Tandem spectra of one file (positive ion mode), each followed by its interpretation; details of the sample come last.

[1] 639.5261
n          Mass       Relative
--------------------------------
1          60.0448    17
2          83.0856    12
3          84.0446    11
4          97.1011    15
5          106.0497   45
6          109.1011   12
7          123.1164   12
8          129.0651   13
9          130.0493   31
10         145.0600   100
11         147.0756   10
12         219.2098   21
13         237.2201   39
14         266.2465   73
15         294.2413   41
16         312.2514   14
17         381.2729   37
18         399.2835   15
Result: C37H71N2O6+; most likely C37H70N2O6 as [M+H]+. No structure assigned. A better scan would help confirm this. RT 20.8 min.
Fragment ions: m/z 60.0448 C2H6NO+; m/z 83.0856 C6H11+; m/z 84.0446 C4H6NO+; m/z 97.1011 C7H13+; m/z 106.0497 C3H8NO3+; m/z 109.1011 C8H13+; m/z 129.0651 C5H9N2O2+; m/z 130.0493 C5H8NO3+; m/z 145.0600 C5H9N2O3+; m/z 147.0756 C5H11N2O3+; m/z 219.2098 C16H27+; m/z 237.2201 C16H29O+; m/z 266.2465 C17H32NO+; m/z 294.2413 C18H32NO2+; m/z 381.2729 C21H37N2O4+; m/z 399.2835 C21H39N2O5+

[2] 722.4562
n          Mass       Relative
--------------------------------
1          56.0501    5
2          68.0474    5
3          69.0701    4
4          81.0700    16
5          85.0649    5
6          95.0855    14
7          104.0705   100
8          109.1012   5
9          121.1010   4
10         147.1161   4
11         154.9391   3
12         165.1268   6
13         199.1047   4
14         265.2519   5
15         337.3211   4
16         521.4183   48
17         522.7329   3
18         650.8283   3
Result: By mass alone: 104.0705 C4H10NO2+, 95.0855 C7H11+, 81.0700 C6H9+, 56.0501 C3H6N+. RT 20.9 min.

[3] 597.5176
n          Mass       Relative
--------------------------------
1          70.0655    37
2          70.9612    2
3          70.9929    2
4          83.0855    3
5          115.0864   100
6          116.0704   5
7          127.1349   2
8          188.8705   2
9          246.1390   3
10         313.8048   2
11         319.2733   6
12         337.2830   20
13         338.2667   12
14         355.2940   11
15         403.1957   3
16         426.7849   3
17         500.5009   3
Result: C35H69N2O5+; most likely C35H68N2O5 as [M+H]+. No structure assigned. Likely class: Carboxylic acids and derivatives. RT 20.9 min.
Structure candidates for C35H68N2O5 [M+H]+, most likely first: 10% CCCCCCCCCCCCC(CC(=O)NC(CCCN)C(=O)O)OC(=O)CCCCCCCCCCCC(C)C (in silico); 5% CC(C)CCCCCCCCCCCC(=O)OC(CCCCCCCCCC(C)C)CC(=O)NC(CCCN)C(=O)O (in silico); 3% CCCCCCCCCCCCCCC(=O)OC(CCCCCCC)CCCCCCC(=O)NC(CCCN)C(=O)O; 3% 5-amino-2-(9-undecanoyloxynonadecanoylamino)pentanoic acid, CCCCCCCCCCC(=O)OC(CCCCCCCCCC)CCCCCCCC(=O)NC(CCCN)C(=O)O; 79% not listed
Fragment ions: m/z 70.0655 C4H8N+; m/z 115.0864 C5H11N2O+; m/z 116.0704 C5H10NO2+; m/z 319.2733 C20H35N2O+; m/z 337.2830 C20H37N2O2+; m/z 355.2940 C20H39N2O3+

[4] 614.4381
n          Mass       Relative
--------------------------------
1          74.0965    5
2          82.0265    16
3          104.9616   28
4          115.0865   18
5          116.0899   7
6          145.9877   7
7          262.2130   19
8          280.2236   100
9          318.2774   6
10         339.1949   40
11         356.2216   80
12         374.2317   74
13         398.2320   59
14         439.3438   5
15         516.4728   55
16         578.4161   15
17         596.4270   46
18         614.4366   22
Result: Ion formula probably C32H65NNaO6S+. RT 21.0 min.
Structure candidates for C32H65NO6S [M+Na]+, most likely first: 19% CC(C)CCCCCCCCCCCC(O)C(CS(=O)(=O)O)NC(=O)C(O)CCCCCCCCCCC(C)C; 81% not listed
Fragment ions: m/z 74.0965 C4H12N+; m/z 82.0265 C2H5NNaO+; m/z 104.9616 H2NaO3S+; m/z 145.9877 C2H5NNaO3S+; m/z 262.2130 C15H29NNaO+; m/z 280.2236 C15H31NNaO2+; m/z 339.1949 C17H32NaO3S+; m/z 356.2216 C17H35NNaO3S+; m/z 374.2317 C17H37NNaO4S+; m/z 398.2320 C19H37NNaO4S+; m/z 516.4728 C32H63NNaO2+ (H2O4S lost); m/z 614.4366 C32H65NNaO6S+ (precursor)

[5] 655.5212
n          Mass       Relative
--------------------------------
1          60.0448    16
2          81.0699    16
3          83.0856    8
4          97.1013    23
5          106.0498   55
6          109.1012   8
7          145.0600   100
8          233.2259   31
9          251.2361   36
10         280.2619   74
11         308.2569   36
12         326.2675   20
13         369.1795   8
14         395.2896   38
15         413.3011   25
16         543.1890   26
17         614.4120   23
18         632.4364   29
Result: C37H71N2O7+; most likely C37H70N2O7 as [M+H]+. No structure assigned. RT 21.0 min.
Structure candidates for C37H70N2O7 [M+H]+, most likely first: 30% CC(C)CCCCCCCCCCCC(=O)OC(CCCCCCCCCCCC(C)C)CC(=O)NCC(=O)NC(CO)C(=O)O; 3% NAGlySer 15:0/17:0, CCCCCCCCCCCCCCC(=O)OC(CCCCCCCC)CCCCCCCC(=O)NCC(=O)NC(CO)C(=O)O; 67% not listed
Fragment ions: m/z 60.0448 C2H6NO+; m/z 81.0699 C6H9+; m/z 83.0856 C6H11+; m/z 97.1013 C7H13+; m/z 106.0498 C3H8NO3+; m/z 109.1012 C8H13+; m/z 145.0600 C5H9N2O3+; m/z 233.2259 C17H29+; m/z 251.2361 C17H31O+; m/z 280.2619 C18H34NO+; m/z 308.2569 C19H34NO2+; m/z 326.2675 C19H36NO3+; m/z 395.2896 C22H39N2O4+; m/z 413.3011 C22H41N2O5+

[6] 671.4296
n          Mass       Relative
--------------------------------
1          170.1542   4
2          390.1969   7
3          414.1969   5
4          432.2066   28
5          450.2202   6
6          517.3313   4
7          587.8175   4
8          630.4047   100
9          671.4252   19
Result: Candidate ion formulas, none certain: C43H60ClN2O2+ 0.09. RT 21.0 min.

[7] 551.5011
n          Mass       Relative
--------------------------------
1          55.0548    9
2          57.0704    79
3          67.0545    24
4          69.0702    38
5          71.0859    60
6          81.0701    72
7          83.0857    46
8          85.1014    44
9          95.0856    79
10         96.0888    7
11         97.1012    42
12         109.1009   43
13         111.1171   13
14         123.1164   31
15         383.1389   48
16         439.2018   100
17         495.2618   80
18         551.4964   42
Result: The ion is C35H67O4+. Likely class: Glycerolipids. RT 21.2 min.
Fragment ions: m/z 55.0548 C4H7+; m/z 57.0704 C4H9+; m/z 67.0545 C5H7+; m/z 69.0702 C5H9+; m/z 71.0859 C5H11+; m/z 81.0701 C6H9+; m/z 83.0857 C6H11+; m/z 85.1014 C6H13+; m/z 95.0856 C7H11+; m/z 97.1012 C7H13+; m/z 109.1009 C8H13+; m/z 111.1171 C8H15+; m/z 551.4964 C35H67O4+ (precursor)

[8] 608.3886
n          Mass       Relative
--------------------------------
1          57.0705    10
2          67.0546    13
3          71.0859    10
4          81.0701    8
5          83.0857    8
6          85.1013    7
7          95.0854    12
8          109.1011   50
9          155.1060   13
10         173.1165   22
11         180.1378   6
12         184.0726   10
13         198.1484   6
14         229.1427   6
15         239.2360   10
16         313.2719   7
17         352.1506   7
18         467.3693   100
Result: The ion is C30H59NO9P+. Likely class: Glycerophospholipids. RT 21.3 min.
Fragment ions: m/z 57.0705 C4H9+; m/z 67.0546 C5H7+; m/z 71.0859 C5H11+; m/z 81.0701 C6H9+; m/z 83.0857 C6H11+; m/z 85.1013 C6H13+; m/z 95.0854 C7H11+; m/z 109.1011 C8H13+; m/z 155.1060 C9H15O2+; m/z 173.1165 C9H17O3+; m/z 180.1378 C11H18NO+; m/z 184.0726 C5H15NO4P+; m/z 198.1484 C11H20NO2+; m/z 229.1427 C12H21O4+; m/z 239.2360 C16H31O+; m/z 313.2719 C19H37O3+; m/z 352.1506 C14H27NO7P+

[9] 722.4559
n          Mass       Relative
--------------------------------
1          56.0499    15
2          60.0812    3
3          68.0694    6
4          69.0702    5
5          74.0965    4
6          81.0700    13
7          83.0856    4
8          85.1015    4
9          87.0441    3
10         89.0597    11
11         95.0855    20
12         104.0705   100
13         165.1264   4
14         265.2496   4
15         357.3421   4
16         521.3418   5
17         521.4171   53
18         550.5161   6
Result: By mass alone: 104.0705 C4H10NO2+, 95.0855 C7H11+, 89.0597 C4H9O2+, 81.0700 C6H9+, 56.0499 C3H6N+. RT 21.3 min.

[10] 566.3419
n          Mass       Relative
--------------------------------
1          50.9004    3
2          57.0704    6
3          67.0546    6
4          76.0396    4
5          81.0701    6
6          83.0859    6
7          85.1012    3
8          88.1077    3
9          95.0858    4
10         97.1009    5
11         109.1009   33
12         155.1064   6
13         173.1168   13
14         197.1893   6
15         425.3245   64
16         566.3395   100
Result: Mass differences fit C2H8NO4P to 425.3245. Candidate ion formulas, none certain: C27H53NO9P+ 0.62; C32H49NNaO6+ 0.09. The first would be C27H52NO9P as [M+H]+. Under C27H53NO9P+: assigned ions: 425.3245 C25H45O5+, 197.1893 C13H25O+, 173.1168 C9H17O3+, 155.1064 C9H15O2+, 109.1009 C8H13+, 97.1009 C7H13+, 95.0858 C7H11+, 85.1012 C6H13+, 83.0859 C6H11+, 81.0701 C6H9+, 76.0396 C2H6NO2+, 67.0546 C5H7+, 57.0704 C4H9+. RT 21.7 min.

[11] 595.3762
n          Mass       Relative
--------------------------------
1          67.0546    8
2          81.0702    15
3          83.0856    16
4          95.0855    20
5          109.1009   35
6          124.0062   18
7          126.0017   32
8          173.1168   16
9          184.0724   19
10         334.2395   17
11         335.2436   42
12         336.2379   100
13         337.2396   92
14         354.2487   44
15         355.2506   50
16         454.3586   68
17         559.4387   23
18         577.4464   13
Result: The ion is C29H57NO9P+. What was isolated is the M+1 isotope of that ion. RT 21.7 min.

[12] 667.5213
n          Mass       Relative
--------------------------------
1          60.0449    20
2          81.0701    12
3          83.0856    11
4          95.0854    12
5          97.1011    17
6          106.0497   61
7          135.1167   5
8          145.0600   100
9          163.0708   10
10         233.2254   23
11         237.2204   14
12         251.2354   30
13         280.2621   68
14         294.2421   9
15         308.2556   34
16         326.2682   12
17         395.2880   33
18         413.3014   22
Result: C38H71N2O7+; most likely C38H70N2O7 as [M+H]+. No structure assigned. Likely class: Carboxylic acids and derivatives. RT 21.7 min.
Structure candidates for C38H70N2O7 [M+H]+, most likely first: 11% CCCCCCC=CCCCCCCCC(=O)OC(CCCCCCCC)CCCCCCCC(=O)NCC(=O)NC(CO)C(=O)O; 3% CC(C)CCCCCCCCC=CCCC(=O)OC(CCCCCCCCCCCC(C)C)CC(=O)NCC(=O)NC(CO)C(=O)O (in silico); 86% not listed
Fragment ions: m/z 60.0449 C2H6NO+; m/z 81.0701 C6H9+; m/z 83.0856 C6H11+; m/z 95.0854 C7H11+; m/z 97.1011 C7H13+; m/z 106.0497 C3H8NO3+; m/z 135.1167 C10H15+; m/z 145.0600 C5H9N2O3+; m/z 163.0708 C5H11N2O4+; m/z 233.2254 C17H29+; m/z 237.2204 C16H29O+; m/z 280.2621 C18H34NO+; m/z 294.2421 C18H32NO2+; m/z 326.2682 C19H36NO3+; m/z 413.3014 C22H41N2O5+

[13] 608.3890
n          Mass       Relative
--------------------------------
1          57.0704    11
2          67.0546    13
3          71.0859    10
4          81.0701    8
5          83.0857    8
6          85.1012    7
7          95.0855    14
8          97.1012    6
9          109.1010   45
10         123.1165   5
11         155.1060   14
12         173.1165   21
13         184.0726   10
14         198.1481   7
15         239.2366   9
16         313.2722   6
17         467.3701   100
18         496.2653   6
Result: The ion is C30H59NO9P+. Likely class: Glycerophospholipids. RT 21.8 min.
Fragment ions: m/z 57.0704 C4H9+; m/z 67.0546 C5H7+; m/z 71.0859 C5H11+; m/z 81.0701 C6H9+; m/z 83.0857 C6H11+; m/z 85.1012 C6H13+; m/z 95.0855 C7H11+; m/z 97.1012 C7H13+; m/z 109.1010 C8H13+; m/z 155.1060 C9H15O2+; m/z 173.1165 C9H17O3+; m/z 184.0726 C5H15NO4P+; m/z 198.1481 C11H20NO2+; m/z 239.2366 C16H31O+; m/z 313.2722 C19H37O3+; m/z 496.2653 C22H43NO9P+

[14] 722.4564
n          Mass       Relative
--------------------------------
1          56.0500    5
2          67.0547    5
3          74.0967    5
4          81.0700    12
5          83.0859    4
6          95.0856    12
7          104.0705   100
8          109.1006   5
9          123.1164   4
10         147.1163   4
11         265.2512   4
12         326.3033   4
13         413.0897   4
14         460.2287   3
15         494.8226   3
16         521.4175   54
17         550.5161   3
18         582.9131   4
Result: By mass alone: 104.0705 C4H10NO2+, 95.0856 C7H11+, 81.0700 C6H9+, 56.0500 C3H6N+. RT 21.8 min.

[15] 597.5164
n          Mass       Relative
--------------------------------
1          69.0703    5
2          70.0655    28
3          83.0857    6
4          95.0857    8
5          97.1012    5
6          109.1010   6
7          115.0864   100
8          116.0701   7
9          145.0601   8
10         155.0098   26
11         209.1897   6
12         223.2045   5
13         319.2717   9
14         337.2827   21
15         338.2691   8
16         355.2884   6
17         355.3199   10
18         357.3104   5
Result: C35H69N2O5+; most likely C35H68N2O5 as [M+H]+. No structure assigned. Likely class: Carboxylic acids and derivatives. RT 22.0 min.
Structure candidates for C35H68N2O5 [M+H]+, most likely first: 10% CCCCCCCCCCCCC(CC(=O)NC(CCCN)C(=O)O)OC(=O)CCCCCCCCCCCC(C)C (in silico); 5% CC(C)CCCCCCCCCCCC(=O)OC(CCCCCCCCCC(C)C)CC(=O)NC(CCCN)C(=O)O (in silico); 3% CCCCCCCCCCCCCCC(=O)OC(CCCCCCC)CCCCCCC(=O)NC(CCCN)C(=O)O; 3% 5-amino-2-(9-undecanoyloxynonadecanoylamino)pentanoic acid, CCCCCCCCCCC(=O)OC(CCCCCCCCCC)CCCCCCCC(=O)NC(CCCN)C(=O)O; 79% not listed
Fragment ions: m/z 69.0703 C5H9+; m/z 70.0655 C4H8N+; m/z 83.0857 C6H11+; m/z 95.0857 C7H11+; m/z 97.1012 C7H13+; m/z 109.1010 C8H13+; m/z 115.0864 C5H11N2O+; m/z 116.0701 C5H10NO2+; m/z 145.0601 C5H9N2O3+; m/z 209.1897 C14H25O+; m/z 223.2045 C15H27O+; m/z 338.2691 C20H36NO3+; m/z 355.3199 C22H43O3+; m/z 357.3104 C20H41N2O3+

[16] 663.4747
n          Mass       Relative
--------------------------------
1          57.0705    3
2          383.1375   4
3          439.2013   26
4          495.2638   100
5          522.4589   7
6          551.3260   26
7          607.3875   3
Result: Ion formula probably C35H69NO8P+. What was isolated is the M+1 isotope of that ion. RT 22.1 min.

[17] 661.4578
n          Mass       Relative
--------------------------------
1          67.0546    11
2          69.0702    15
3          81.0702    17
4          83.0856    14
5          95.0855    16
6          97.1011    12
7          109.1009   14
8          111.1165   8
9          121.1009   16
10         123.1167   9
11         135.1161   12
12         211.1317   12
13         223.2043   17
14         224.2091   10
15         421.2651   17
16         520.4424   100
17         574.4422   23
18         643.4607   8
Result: Mass differences fit C2H8NO4P to 520.4424. By mass alone: 135.1161 C10H15+, 121.1009 C9H13+, 111.1165 C8H15+, 109.1009 C8H13+, 97.1011 C7H13+, 95.0855 C7H11+, 83.0856 C6H11+, 81.0702 C6H9+, 69.0702 C5H9+, 67.0546 C5H7+. RT 22.3 min.

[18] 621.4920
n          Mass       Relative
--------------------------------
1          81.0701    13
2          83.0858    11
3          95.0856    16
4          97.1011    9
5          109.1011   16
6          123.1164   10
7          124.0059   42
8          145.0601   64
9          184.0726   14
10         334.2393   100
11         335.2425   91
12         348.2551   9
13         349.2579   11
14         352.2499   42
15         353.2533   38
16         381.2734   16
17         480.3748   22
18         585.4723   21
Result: C34H70NO6S+; most likely C34H69NO6S as [M+H]+. No structure assigned. Likely class: Fatty Acyls. What was isolated is the M+1 isotope of that ion. RT 22.3 min.

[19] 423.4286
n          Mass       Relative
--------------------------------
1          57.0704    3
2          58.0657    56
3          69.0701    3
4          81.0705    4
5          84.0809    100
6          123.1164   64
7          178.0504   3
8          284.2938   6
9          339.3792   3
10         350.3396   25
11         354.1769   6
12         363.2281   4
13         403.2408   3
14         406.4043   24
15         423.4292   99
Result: [M+H]+ of C27H54N2O; probably N-(2,2,6,6-tetramethylpiperidin-4-yl)octadecanamide, CCCCCCCCCCCCCCCCCC(=O)NC1CC(C)(C)NC(C)(C)C1 or a near isomer. Likely class: Fatty Acyls. RT 22.3 min.
Structure candidates for C27H54N2O [M+H]+, most likely first: 77% N-(2,2,6,6-tetramethylpiperidin-4-yl)octadecanamide, CCCCCCCCCCCCCCCCCC(=O)NC1CC(C)(C)NC(C)(C)C1; 23% not listed
Fragment ions: m/z 58.0657 C3H8N+; m/z 84.0809 C5H10N+; m/z 284.2938 C18H38NO+; m/z 406.4043 C27H52NO+ (NH3 lost); m/z 423.4292 C27H55N2O+ (precursor)

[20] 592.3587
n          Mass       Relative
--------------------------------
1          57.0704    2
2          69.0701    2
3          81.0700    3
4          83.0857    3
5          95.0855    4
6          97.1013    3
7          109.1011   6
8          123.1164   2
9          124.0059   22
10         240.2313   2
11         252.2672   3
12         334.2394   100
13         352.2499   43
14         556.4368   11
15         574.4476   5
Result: Ion formula probably C29H55NO9P+. A better scan would help confirm this. RT 22.3 min.

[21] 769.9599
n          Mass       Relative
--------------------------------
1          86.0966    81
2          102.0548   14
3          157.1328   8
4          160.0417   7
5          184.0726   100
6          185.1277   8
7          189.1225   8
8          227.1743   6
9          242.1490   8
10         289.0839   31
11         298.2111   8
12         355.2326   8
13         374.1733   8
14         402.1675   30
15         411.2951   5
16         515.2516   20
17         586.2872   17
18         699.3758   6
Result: By mass alone: 102.0548 C4H8NO2+, 86.0966 C5H12N+. RT 22.5 min.

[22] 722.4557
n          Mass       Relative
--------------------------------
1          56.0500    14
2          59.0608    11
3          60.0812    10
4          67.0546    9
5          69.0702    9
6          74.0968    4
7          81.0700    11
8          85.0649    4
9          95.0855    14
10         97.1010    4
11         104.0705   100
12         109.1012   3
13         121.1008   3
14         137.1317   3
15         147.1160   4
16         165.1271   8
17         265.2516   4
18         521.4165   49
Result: By mass alone: 165.1271 C11H17O+, 104.0705 C4H10NO2+, 95.0855 C7H11+, 81.0700 C6H9+, 69.0702 C5H9+, 67.0546 C5H7+, 60.0812 C3H10N+, 59.0608 C2H7N2+, 56.0500 C3H6N+. RT 22.6 min.

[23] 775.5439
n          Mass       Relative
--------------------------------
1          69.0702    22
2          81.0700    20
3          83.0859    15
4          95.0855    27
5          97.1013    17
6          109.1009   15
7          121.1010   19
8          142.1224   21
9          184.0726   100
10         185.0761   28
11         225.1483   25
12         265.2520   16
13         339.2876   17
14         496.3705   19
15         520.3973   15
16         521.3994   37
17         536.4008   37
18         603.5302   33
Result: By mass alone: 142.1224 C8H16NO+, 121.1010 C9H13+, 109.1009 C8H13+, 97.1013 C7H13+, 95.0855 C7H11+, 83.0859 C6H11+, 81.0700 C6H9+, 69.0702 C5H9+. RT 22.8 min.

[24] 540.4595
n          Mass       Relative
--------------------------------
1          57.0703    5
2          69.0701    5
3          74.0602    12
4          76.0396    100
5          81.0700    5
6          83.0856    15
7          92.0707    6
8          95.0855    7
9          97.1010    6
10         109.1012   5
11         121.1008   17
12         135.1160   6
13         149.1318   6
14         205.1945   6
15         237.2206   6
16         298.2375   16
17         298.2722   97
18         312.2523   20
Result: [M+H]+ of C32H61NO5; a weak lead is CC(C)CCCCCCCCCCCC(=O)OC(CCCCCCCCCC(C)C)CC(=O)NCC(=O)O or something close to it. Likely class: Carboxylic acids and derivatives. RT 22.9 min.
Structure candidates for C32H61NO5 [M+H]+, most likely first: 20% CC(C)CCCCCCCCCCCC(=O)OC(CCCCCCCCCC(C)C)CC(=O)NCC(=O)O; 7% 2-(8-pentadecanoyloxypentadecanoylamino)acetic acid, CCCCCCCCCCCCCCC(=O)OC(CCCCCCC)CCCCCCC(=O)NCC(=O)O; 73% not listed
Fragment ions: m/z 57.0703 C4H9+; m/z 69.0701 C5H9+; m/z 74.0602 C3H8NO+; m/z 76.0396 C2H6NO2+; m/z 81.0700 C6H9+; m/z 83.0856 C6H11+; m/z 92.0707 C3H10NO2+; m/z 95.0855 C7H11+; m/z 97.1010 C7H13+; m/z 109.1012 C8H13+; m/z 121.1008 C9H13+; m/z 135.1160 C10H15+; m/z 149.1318 C11H17+; m/z 205.1945 C15H25+; m/z 237.2206 C16H29O+; m/z 298.2375 C17H32NO3+; m/z 312.2523 C18H34NO3+

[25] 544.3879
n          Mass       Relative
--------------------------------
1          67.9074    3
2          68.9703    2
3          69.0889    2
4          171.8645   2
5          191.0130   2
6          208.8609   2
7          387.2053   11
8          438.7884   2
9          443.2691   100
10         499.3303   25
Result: Candidate ion formulas, none certain: C35H50N3O2+ 0.09. RT 22.9 min.

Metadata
Source: Rhodococcus fascians
Instrument: Q Exactive Plus
Preparation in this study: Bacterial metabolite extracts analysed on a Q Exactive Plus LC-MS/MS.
Setting: Wadden Sea isolate
Material: bacterial metabolite extract
Project: microbeMASST submission MPI Bremen
